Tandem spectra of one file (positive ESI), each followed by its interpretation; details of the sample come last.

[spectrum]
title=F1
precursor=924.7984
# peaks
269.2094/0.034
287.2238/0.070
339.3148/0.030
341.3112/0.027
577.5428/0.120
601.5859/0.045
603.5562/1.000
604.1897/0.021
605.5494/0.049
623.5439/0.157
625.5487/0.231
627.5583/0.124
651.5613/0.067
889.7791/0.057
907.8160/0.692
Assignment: Likely formula C59H102O6 ([M+NH4]+, ion C59H106NO6+). Class: Glycerolipids. This scan alone may not settle the call. RT 1650 s.
Peak assignments: 603.5562: C36H75O6+; 605.5494: C39H73O4+; 627.5583: C41H73NO3+•

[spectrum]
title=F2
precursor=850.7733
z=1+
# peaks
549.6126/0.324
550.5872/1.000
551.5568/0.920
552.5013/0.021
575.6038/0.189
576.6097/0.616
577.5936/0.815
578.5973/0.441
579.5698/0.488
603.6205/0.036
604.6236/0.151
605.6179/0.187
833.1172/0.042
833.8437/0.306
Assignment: Best ion formula, uncertain: C53H102NO6+. What was isolated is the M+2 isotope of that ion. RT 1648 s.

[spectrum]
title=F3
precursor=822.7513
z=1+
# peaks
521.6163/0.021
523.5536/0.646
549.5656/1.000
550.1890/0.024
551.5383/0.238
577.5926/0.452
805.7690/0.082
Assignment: Best ion formula, uncertain: C51H100NO6+. RT 1648 s.

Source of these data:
Instrument: LTQ Velos ETD
Study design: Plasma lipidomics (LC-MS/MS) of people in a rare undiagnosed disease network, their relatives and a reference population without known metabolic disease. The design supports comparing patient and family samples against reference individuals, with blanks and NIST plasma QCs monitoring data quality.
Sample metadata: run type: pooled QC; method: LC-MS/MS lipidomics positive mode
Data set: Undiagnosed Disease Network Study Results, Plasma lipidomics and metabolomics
